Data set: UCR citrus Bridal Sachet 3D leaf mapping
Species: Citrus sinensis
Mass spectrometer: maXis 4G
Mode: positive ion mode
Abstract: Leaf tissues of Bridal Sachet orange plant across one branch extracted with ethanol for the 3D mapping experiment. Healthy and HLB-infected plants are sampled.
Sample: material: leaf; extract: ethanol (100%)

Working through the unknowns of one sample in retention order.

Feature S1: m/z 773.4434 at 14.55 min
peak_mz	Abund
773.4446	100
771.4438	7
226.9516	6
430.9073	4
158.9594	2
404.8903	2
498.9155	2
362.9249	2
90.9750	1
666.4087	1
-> Ion formula probably C41H66NaO12+. A better scan would help confirm this.

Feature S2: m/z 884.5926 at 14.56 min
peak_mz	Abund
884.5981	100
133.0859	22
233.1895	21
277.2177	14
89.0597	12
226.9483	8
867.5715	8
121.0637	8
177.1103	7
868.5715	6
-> Low-mass fragments fit 89.0597 C4H9O2+. Often a marker: 89.0597 (polyethylene glycol unit); isomers are possible.

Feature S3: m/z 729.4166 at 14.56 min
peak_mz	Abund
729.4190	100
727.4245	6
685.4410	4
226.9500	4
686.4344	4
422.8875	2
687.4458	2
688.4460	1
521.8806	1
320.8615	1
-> Ion formula probably C39H62NaO11+. A better scan would help confirm this.

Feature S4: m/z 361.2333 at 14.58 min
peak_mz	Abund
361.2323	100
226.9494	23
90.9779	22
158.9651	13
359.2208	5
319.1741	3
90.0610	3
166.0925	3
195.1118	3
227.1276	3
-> Ion formula probably C20H34NaO4+. A better scan would help confirm this.

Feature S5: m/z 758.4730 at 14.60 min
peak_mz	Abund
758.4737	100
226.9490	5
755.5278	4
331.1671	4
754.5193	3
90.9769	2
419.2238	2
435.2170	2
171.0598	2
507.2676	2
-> Ion formula C32H72NO18+; adduct and structure open. This ion alone may not settle the call.

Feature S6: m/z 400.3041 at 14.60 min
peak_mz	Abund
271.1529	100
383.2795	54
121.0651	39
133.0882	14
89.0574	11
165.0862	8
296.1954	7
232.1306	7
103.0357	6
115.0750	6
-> Peaks explained: 383.2795 C22H39O5+, 271.1529 C14H23O5+, 121.0651 C8H9O+. [M+NH4]+ of C22H38O5; best candidate, uncertain: Triton X-45(n=4), CC(C)(C)CC(C)(C)c1ccc(OCCOCCOCCOCCO)cc1. Likely class: Benzene and substituted derivatives. Confidence 0.54.
Possible structures for C22H38O5 [M+NH4]+ (probability): Triton X-45(n=4), CC(C)(C)CC(C)(C)c1ccc(OCCOCCOCCOCCO)cc1: 0.54; none of these: 0.46

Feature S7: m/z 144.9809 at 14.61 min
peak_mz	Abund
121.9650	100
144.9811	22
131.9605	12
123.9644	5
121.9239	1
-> Likely inorganic or metal-containing ion. Confidence 0.80.

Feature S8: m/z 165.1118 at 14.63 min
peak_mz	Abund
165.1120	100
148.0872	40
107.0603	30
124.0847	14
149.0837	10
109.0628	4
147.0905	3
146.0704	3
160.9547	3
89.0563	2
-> Ion formula C8H13N4+; adduct and structure open. A better scan would help confirm this. Confidence 0.92.

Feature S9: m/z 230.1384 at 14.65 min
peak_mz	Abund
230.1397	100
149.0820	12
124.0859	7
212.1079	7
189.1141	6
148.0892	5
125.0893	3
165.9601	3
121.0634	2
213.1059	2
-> Ion formula C12H16N5+; adduct and structure open. Likely class: Diazines. A better scan would help confirm this. Confidence 0.97.

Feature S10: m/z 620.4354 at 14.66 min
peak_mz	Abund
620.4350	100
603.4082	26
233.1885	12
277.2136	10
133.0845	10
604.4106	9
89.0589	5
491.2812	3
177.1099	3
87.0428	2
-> Losses from the precursor: NH3 to 603.4082. Fragment formulas: 603.4082 C32H59O10+, 233.1885 C16H25O+. [M+NH4]+ of C32H58O10; best candidate, uncertain: Igepal CA, CC(C)(C)CC(C)(C)c1ccc(OCCOCCOCCOCCOCCOCCOCCOCCOCCO)cc1. Likely class: Benzene and substituted derivatives. Confidence 0.58.
Possible structures for C32H58O10 [M+NH4]+ (probability): Igepal CA, CC(C)(C)CC(C)(C)c1ccc(OCCOCCOCCOCCOCCOCCOCCOCCOCCO)cc1: 0.58; CCCCCCCCc1ccc(OCCOCCOCCOCCOCCOCCOCCOCCOCCO)cc1: 0.13; none of these: 0.29

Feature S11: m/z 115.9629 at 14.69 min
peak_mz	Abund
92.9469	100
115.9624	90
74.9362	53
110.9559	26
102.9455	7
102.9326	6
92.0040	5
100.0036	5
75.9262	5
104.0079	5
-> Likely inorganic or metal-containing ion. Confidence 0.80.

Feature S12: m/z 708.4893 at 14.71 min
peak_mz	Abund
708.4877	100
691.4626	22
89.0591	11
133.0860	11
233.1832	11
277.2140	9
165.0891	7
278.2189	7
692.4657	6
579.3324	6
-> Losses from the precursor: NH3 to 691.4626. C36H70NO12+; most likely C36H66O12 as [M+NH4]+. No structure assigned. A better scan would help confirm this. Confidence 0.92.
Possible structures for C36H66O12 [M+NH4]+ (probability): Octoxynol-11, CC(C)(C)CC(C)(C)c1ccc(OCCOCCOCCOCCOCCOCCOCCOCCOCCOCCOCCO)cc1: 0.30; CCCCCCCCc1ccc(OCCOCCOCCOCCOCCOCCOCCOCCOCCOCCOCCO)cc1: 0.26; none of these: 0.44

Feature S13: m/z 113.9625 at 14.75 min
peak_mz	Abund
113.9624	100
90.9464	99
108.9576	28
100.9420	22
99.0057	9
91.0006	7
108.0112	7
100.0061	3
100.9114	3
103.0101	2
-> Reads as iron adduct ion (FeC2H4NO+). A better scan would help confirm this. Confidence 0.93.

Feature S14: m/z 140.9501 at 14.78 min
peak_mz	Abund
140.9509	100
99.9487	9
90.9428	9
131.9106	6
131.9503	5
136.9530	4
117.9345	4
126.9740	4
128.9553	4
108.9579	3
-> Likely inorganic or metal-containing ion. A better scan would help confirm this. Confidence 0.75.

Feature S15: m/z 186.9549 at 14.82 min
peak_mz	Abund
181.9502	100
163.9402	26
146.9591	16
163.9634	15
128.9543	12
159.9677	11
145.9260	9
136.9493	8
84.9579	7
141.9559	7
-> Likely inorganic or metal-containing ion. Confidence 0.80.

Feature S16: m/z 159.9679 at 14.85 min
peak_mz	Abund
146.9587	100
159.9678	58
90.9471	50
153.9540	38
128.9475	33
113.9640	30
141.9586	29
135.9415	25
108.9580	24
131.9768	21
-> Likely inorganic or metal-containing ion. Confidence 0.80.

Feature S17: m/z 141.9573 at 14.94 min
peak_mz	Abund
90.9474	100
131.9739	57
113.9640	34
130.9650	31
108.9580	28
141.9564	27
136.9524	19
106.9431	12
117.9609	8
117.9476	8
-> Likely inorganic or metal-containing ion. Confidence 0.80.

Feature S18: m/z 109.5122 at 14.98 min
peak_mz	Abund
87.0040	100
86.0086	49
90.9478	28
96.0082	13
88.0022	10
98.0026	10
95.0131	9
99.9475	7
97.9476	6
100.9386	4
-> No confident match or formula.

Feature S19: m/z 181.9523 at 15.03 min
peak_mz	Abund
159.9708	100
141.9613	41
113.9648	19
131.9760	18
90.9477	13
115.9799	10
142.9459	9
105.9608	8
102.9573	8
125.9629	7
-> Likely inorganic or metal-containing ion. Confidence 0.80.
